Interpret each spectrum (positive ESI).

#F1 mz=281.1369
97.0650:96[C6H9O+] 107.0857:68[C8H11+] 109.0650:130[C7H9O+] 109.1014:60[C8H13+] 111.0441:112[C6H7O2+] 113.0599:125[C6H9O2+] 121.1015:111 123.0806:321 133.1014:60[C10H13+] 137.0964:87 153.0550:67[C8H9O3+] 159.1168:67[C12H15+] 175.1122:60[C12H15O+] 177.1274:60[C12H17O+] 193.1206:182[C10H18NaO2+] 235.1320:79[C12H20NaO3+] 263.1265:153[C13H20NaO4+] 281.1361:999[C13H22NaO5+ (precursor)]
Call: Ion formula probably C13H22NaO5+. This scan alone may not settle the call. tR 3.3 min.

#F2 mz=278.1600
55.0548:412[C4H7+] 57.0340:475[C3H5O+] 59.0496:486[C3H7O+] 69.0702:480[C5H9+] 75.0443:408[C3H7O2+] 83.0857:409[C6H11+] 97.0649:822[C6H9O+] 99.0805:884[C6H11O+] 101.0598:403[C5H9O2+] 107.0857:380[C8H11+] 109.1013:415[C8H13+] 111.0443:314[C6H7O2+] 111.0806:349[C7H11O+] 113.0598:999[C6H9O2+] 115.0756:442[C6H11O2+] 121.1014:300 123.0807:725 127.0756:775[C7H11O2+]
Call: C12H24NO6+; most likely C12H20O6 as [M+NH4]+. No structure assigned. tR 3.5 min.

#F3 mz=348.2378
59.0496:251[C3H7O+] 83.0493:182[C5H7O+] 95.0856:267[C7H11+] 97.0649:954[C6H9O+] 99.0441:555[C5H7O2+] 99.0805:351[C6H11O+] 101.0598:558[C5H9O2+] 109.0650:400[C7H9O+] 111.0806:467[C7H11O+] 113.0599:999[C6H9O2+] 115.0756:368[C6H11O2+] 121.1014:186 123.0807:519 125.0600:243[C7H9O2+] 125.0964:238[C8H13O+] 127.0756:447[C7H11O2+] 139.1121:196[C9H15O+] 169.0860:259[C9H13O3+]
Call: C17H34NO6+; most likely C17H30O6 as [M+NH4]+. No structure assigned. This scan alone may not settle the call. tR 3.2 min.

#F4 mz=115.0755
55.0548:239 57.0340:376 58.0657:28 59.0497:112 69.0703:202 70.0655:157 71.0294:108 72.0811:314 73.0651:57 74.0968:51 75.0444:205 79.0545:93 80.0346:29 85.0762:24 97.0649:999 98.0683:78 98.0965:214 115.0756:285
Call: Precursor loses H2O to 97.0649, CH2O2 to 69.0703, C2H4O2 to 55.0548. Fragments with one fitting formula: 75.0444 C3H7O2+, 73.0651 C4H9O+, 70.0655 C4H8N+, 69.0703 C5H9+, 59.0497 C3H7O+, 57.0340 C3H5O+, 55.0548 C4H7+. tR 3.5 min.

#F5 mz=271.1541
67.0546:177[C5H7+] 69.0702:110[C5H9+] 93.0699:148[C7H9+] 95.0492:214[C6H7O+] 95.0856:347[C7H11+] 97.0649:620[C6H9O+] 99.0441:316[C5H7O2+] 101.0598:458[C5H9O2+] 107.0857:117[C8H11+] 109.1014:155[C8H13+] 111.0442:176[C6H7O2+] 111.0806:262[C7H11O+] 113.0598:999[C6H9O2+] 115.0755:138[C6H11O2+] 121.1014:304 123.0807:601 137.0965:207 209.1540:163[C13H21O2+]
Call: Ion formula probably C14H23O5+. tR 3.5 min.

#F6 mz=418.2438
74.0967:335 95.0856:296[C7H11+] 97.0649:972[C6H9O+] 99.0441:366[C5H7O2+] 101.0598:484[C5H9O2+] 109.0650:661[C7H9O+] 111.0442:319[C6H7O2+] 111.0806:519[C7H11O+] 113.0599:540[C6H9O2+] 115.0756:449[C6H11O2+] 121.1013:306 123.0806:926 125.0601:292[C7H9O2+] 137.0966:211 139.0760:214[C8H11O2+] 153.0913:245[C9H13O2+] 169.0861:999[C9H13O3+] 171.1018:222[C9H15O3+]
Call: Ion formula probably C20H36NO8+. tR 3.2 min.

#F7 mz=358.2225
74.0967:385 95.0856:382[C7H11+] 97.0649:999[C6H9O+] 99.0442:950[C5H7O2+] 101.0598:375[C5H9O2+] 109.0650:434[C7H9O+] 111.0443:333[C6H7O2+] 111.0806:441[C7H11O+] 113.0599:621[C6H9O2+] 115.0756:311[C6H11O2+] 123.0807:866 125.0600:320[C7H9O2+] 125.0964:296[C8H13O+] 137.0965:416 139.0758:326[C8H11O2+] 153.0913:286[C9H13O2+] 169.0862:423[C9H13O3+] 179.1070:380[C11H15O2+]
Call: Ion formula probably C18H32NO6+. tR 3.5 min.

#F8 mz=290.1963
57.0340:266[C3H5O+] 85.0285:364[C4H5O2+] 95.0492:211[C6H7O+] 95.0856:333[C7H11+] 97.0649:999[C6H9O+] 99.0441:699[C5H7O2+] 99.0805:711[C6H11O+] 101.0598:264[C5H9O2+] 109.1014:195[C8H13+] 111.0806:230[C7H11O+] 113.0599:627[C6H9O2+] 115.0756:220[C6H11O2+] 123.0807:485 127.0757:178[C7H11O2+] 139.0758:239[C8H11O2+] 179.1070:456[C11H15O2+] 239.1279:176 255.1593:198[C14H23O4+]
Call: C14H28NO5+; most likely C14H24O5 as [M+NH4]+. No structure assigned. tR 3.3 min.

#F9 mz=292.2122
85.0649:138[C5H9O+] 95.0856:86[C7H11+] 97.0649:177[C6H9O+] 99.0805:999[C6H11O+] 100.0839:92 101.0598:253[C5H9O2+] 107.0856:87[C8H11+] 115.0756:182[C6H11O2+] 121.1014:167 123.0807:249 123.1171:133[C9H15+] 125.0964:130[C8H13O+] 139.1121:145[C9H15O+] 147.1171:339[C11H15+] 163.1118:130[C11H15O+] 187.1485:190 205.1591:131 223.1694:215
Call: C14H30NO5+; most likely C14H26O5 as [M+NH4]+. No structure assigned. tR 3.5 min.

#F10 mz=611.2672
97.0649:240[C6H9O+] 123.0807:234 126.0222:715[C2H8NO3S+] 157.1013:114[C12H13+] 208.0639:511[C7H14NO4S+] 209.1326:121 227.1430:261[C16H19O+] 229.1585:145[C16H21O+] 235.1484:210 253.1587:215 317.2270:274 335.2370:999 336.2405:257 353.2477:211 460.2520:295[C23H40O7S+•] 478.2620:681 479.2651:248 514.2846:164[C26H44NO7S+]
Call: C26H47N2O10S2+; most likely C26H43NO10S2 as [M+NH4]+. No structure assigned. tR 3.2 min.

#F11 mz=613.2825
95.0855:98[C7H11+] 123.0807:101 126.0223:828[C2H8NO3S+] 159.1168:166[C12H15+] 199.1489:150[C15H19+] 208.0641:302[C7H14NO4S+] 209.1329:349 213.1641:162[C16H21+] 227.1431:272[C16H19O+] 227.1797:163[C17H23+] 319.2421:419 320.2454:113 337.2528:646 338.2561:193 462.2674:999 463.2709:304 480.2780:271 498.2894:164
Call: [M+NH4]+ of C26H45NO10S2; a weak lead is 3-Sulfocholyltaurine, CC(CCC(=O)NCCS(=O)(=O)O)C1CCC2C3C(O)CC4CC(OS(=O)(=O)O)CCC4(C)C3CC(O)C12C or something close to it. Class: Steroids and steroid derivatives. tR 3.4 min.
Structure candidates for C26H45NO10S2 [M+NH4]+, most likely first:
- 3-Sulfocholyltaurine, CC(CCC(=O)NCCS(=O)(=O)O)C1CCC2C3C(O)CC4CC(OS(=O)(=O)O)CCC4(C)C3CC(O)C12C, p=0.26
- CC(CCC(=O)NCCS(=O)(=O)O)C1CCC2C3C(OS(=O)(=O)O)CC4CC(O)CCC4(C)C3CC(O)C12C, p=0.16
- none of these, p=0.58

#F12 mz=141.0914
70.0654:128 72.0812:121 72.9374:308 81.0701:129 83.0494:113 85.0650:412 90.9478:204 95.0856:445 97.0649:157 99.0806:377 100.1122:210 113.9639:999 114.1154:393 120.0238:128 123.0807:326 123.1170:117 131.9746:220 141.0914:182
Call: Precursor loses C2H2O to 99.0806, CH2O2 to 95.0856, C2H4O2 to 81.0701. Fragments with one fitting formula: 95.0856 C7H11+, 83.0494 C5H7O+, 81.0701 C6H9+, 72.0812 C4H10N+, 70.0654 C4H8N+. tR 3.3 min.

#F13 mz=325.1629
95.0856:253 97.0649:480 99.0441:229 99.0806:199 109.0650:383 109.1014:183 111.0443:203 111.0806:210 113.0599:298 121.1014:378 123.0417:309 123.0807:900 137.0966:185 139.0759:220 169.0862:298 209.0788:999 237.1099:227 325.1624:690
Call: Fragments with one fitting formula: 109.1014 C8H13+, 109.0650 C7H9O+, 95.0856 C7H11+. Candidate ion formulas, none certain: C15H26NaO6+ (score 0.14, explains 100%). tR 3.6 min.

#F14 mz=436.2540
74.0967:176 95.0856:320[C7H11+] 97.0649:999[C6H9O+] 99.0442:498[C5H7O2+] 99.0806:173[C6H11O+] 101.0598:586[C5H9O2+] 109.0650:290[C7H9O+] 109.1015:170[C8H13+] 111.0806:282[C7H11O+] 113.0599:327[C6H9O2+] 115.0756:486[C6H11O2+] 121.1015:174 123.0807:739 125.0600:211[C7H9O2+] 131.0707:262[C6H11O3+] 139.0758:173[C8H11O2+] 141.0913:170[C8H13O2+] 169.0860:195[C9H13O3+]
Call: C20H38NO9+; most likely C20H34O9 as [M+NH4]+. No structure assigned. tR 3.2 min.

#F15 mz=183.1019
72.0811:249 72.9374:101 81.0701:117[C6H9+] 95.0856:333[C7H11+] 107.0857:175[C8H11+] 109.0650:99[C7H9O+] 113.9639:999 119.0858:100[C9H11+] 121.1014:138 123.0807:964 123.1171:261 124.0841:142 125.0600:138[C7H9O2+] 125.0964:119[C8H13O+] 131.9746:275 137.0965:146 141.9589:218 159.9692:125
Call: C10H15O3+; most likely C10H14O3 as [M+H]+. No structure assigned. tR 3.2 min.

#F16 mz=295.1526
95.0856:219[C7H11+] 97.0650:311[C6H9O+] 99.0442:295[C5H7O2+] 109.0650:218[C7H9O+] 109.1014:233[C8H13+] 111.0442:208[C6H7O2+] 121.1015:235 123.0419:724[C5H8NaO2+] 123.0807:694 125.0963:187[C8H13O+] 137.0964:300 139.0757:204[C8H11O2+] 163.0730:269[C8H12NaO2+] 165.0888:304[C8H14NaO2+] 179.1047:549[C9H16NaO2+] 221.1152:328[C11H18NaO3+] 223.0943:232[C10H16NaO4+] 295.1518:999[C14H24NaO5+ (precursor)]
Call: Ion formula probably C14H24NaO5+. This scan alone may not settle the call. tR 3.4 min.

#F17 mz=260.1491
95.0856:762[C7H11+] 97.0649:830[C6H9O+] 99.0806:462[C6H11O+] 101.0599:500[C5H9O2+] 109.0650:816[C7H9O+] 111.0443:835[C6H7O2+] 113.0599:441[C6H9O2+] 119.0858:446[C9H11+] 121.1015:859 123.0807:841 125.0600:676[C7H9O2+] 127.0757:999[C7H11O2+] 137.0965:756 139.1121:581[C9H15O+] 169.0861:646[C9H13O3+] 179.1433:643 183.1020:557[C10H15O3+] 197.1541:565
Call: Ion formula probably C12H22NO5+. This scan alone may not settle the call. tR 3.3 min.

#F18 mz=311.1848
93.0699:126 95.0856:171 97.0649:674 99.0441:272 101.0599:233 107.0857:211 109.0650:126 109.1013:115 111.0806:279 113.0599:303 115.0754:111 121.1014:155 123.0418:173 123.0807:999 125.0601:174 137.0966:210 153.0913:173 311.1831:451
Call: Candidate ion formulas, none certain: C17H27O5+ (score 0.79, explains 95%). Under C17H27O5+: fragment formulas: 153.0913 C9H13O2+, 125.0601 C7H9O2+, 115.0754 C6H11O2+, 113.0599 C6H9O2+, 111.0806 C7H11O+, 109.1013 C8H13+, 109.0650 C7H9O+, 107.0857 C8H11+, 101.0599 C5H9O2+, 99.0441 C5H7O2+, 97.0649 C6H9O+, 95.0856 C7H11+, 93.0699 C7H9+. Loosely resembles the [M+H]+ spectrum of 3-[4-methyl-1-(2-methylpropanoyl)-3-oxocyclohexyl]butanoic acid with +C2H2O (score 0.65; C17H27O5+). tR 3.4 min.

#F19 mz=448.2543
95.0856:281[C7H11+] 97.0649:999[C6H9O+] 99.0442:523[C5H7O2+] 101.0599:495[C5H9O2+] 109.0650:525[C7H9O+] 111.0443:248[C6H7O2+] 111.0807:371[C7H11O+] 113.0599:498[C6H9O2+] 115.0756:396[C6H11O2+] 121.1015:267 123.0807:854 125.0601:239[C7H9O2+] 127.0756:185[C7H11O2+] 137.0964:256 141.0914:200[C8H13O2+] 153.0913:187[C9H13O2+] 169.0861:730[C9H13O3+] 183.1020:183[C10H15O3+]
Call: Ion formula probably C21H38NO9+. This ion alone may not settle the call. tR 3.3 min.

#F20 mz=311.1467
95.0856:295[C7H11+] 97.0649:592[C6H9O+] 99.0441:374[C5H7O2+] 101.0598:278[C5H9O2+] 109.0650:263[C7H9O+] 109.1014:243[C8H13+] 111.0806:326[C7H11O+] 113.0598:327[C6H9O2+] 121.1014:306 123.0419:999[C5H8NaO2+] 123.0807:903 125.0600:249[C7H9O2+] 137.0576:589[C6H10NaO2+] 137.0965:331 181.0838:469[C8H14NaO3+] 197.0790:427[C8H14NaO4+] 237.1096:365[C11H18NaO4+] 311.1465:443[C14H24NaO6+ (precursor)]
Call: Ion formula probably C14H24NaO6+. tR 3.5 min.

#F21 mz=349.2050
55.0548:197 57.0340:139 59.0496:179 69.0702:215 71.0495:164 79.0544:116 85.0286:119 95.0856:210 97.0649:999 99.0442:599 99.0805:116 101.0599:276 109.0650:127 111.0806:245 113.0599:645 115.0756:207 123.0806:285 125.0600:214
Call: Fragments with one fitting formula: 109.0650 C7H9O+, 95.0856 C7H11+, 85.0286 C4H5O2+, 79.0544 C6H7+, 71.0495 C4H7O+, 69.0702 C5H9+, 59.0496 C3H7O+, 57.0340 C3H5O+, 55.0548 C4H7+. Candidate ion formulas, none certain: C17H33O5S+ (score 0.23, explains 100%). tR 3.5 min.

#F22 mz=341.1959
95.0856:377[C7H11+] 97.0649:999[C6H9O+] 99.0441:357[C5H7O2+] 101.0598:351[C5H9O2+] 107.0857:163[C8H11+] 109.0650:383[C7H9O+] 109.1013:226[C8H13+] 111.0444:230[C6H7O2+] 111.0806:330[C7H11O+] 113.0599:296[C6H9O2+] 115.0756:393[C6H11O2+] 121.1015:404 123.0807:729 125.0602:186[C7H9O2+] 137.0966:226 139.0760:203[C8H11O2+] 153.0913:193[C9H13O2+] 169.0860:235[C9H13O3+]
Call: Ion formula probably C18H29O6+. tR 3.3 min.

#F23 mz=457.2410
95.0857:182[C7H11+] 97.0649:352[C6H9O+] 99.0442:164[C5H7O2+] 115.0756:180[C6H11O2+] 123.0419:374[C5H8NaO2+] 123.0807:377 137.0578:249[C6H10NaO2+] 139.0731:266[C6H12NaO2+] 165.0527:184[C7H10NaO3+] 169.0861:191[C9H13O3+] 181.0836:354[C8H14NaO3+] 183.0632:281[C7H12NaO4+] 195.0996:623[C9H16NaO3+] 209.0787:379[C9H14NaO4+] 253.1413:225[C12H22NaO4+] 267.1203:322[C12H20NaO5+] 325.1622:533[C15H26NaO6+] 457.2409:999[C21H38NaO9+ (precursor)]
Call: C21H38NaO9+; most likely C21H38O9 as [M+Na]+. No structure assigned. tR 3.2 min.
Structure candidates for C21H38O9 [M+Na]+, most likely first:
- C(COCC(COCCCOCC1CO1)OCCCOCC1CO1)COCC1CO1, p=0.14
- none of these, p=0.86

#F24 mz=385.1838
74.0967:421 95.0856:293[C7H11+] 97.0649:776[C6H9O+] 99.0442:468[C5H7O2+] 101.0599:384[C5H9O2+] 107.0856:285[C8H11+] 109.0650:499[C7H9O+] 111.0442:488[C6H7O2+] 113.0598:361[C6H9O2+] 121.1015:327 123.0419:999[C5H8NaO2+] 123.0807:991 137.0576:829[C6H10NaO2+] 169.0861:338[C9H13O3+] 183.0632:348[C7H12NaO4+] 255.1204:678[C11H20NaO5+] 255.1574:273[C12H24NaO4+] 385.1848:339[C17H30NaO8+ (precursor)]
Call: C17H30NaO8+; most likely C17H30O8 as [M+Na]+. No structure assigned. This scan alone may not settle the call. tR 3.4 min.

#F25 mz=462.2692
74.0967:147[C4H12N+] 93.0700:121[C7H9+] 95.0493:132[C6H7O+] 95.0856:226[C7H11+] 97.0649:999[C6H9O+] 99.0442:367[C5H7O2+] 101.0599:330[C5H9O2+] 109.0650:274[C7H9O+] 111.0443:163[C6H7O2+] 111.0806:190[C7H11O+] 113.0598:227[C6H9O2+] 115.0756:539[C6H11O2+] 121.1015:195 123.0807:659 125.0601:254[C7H9O2+] 137.0965:173 139.0759:128[C8H11O2+] 169.0860:327[C9H13O3+]
Call: Ion formula probably C26H40NO4S+. May be an in-source fragment. tR 3.4 min.

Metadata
Source: Mus musculus
Acquired on: Q Exactive
Material: feces
Treatment: mono-colonized with Closhidium histolytica
Title: Mono-Colonized GF Reporter Mice
Tags: Germ-free, Mouse
Accession: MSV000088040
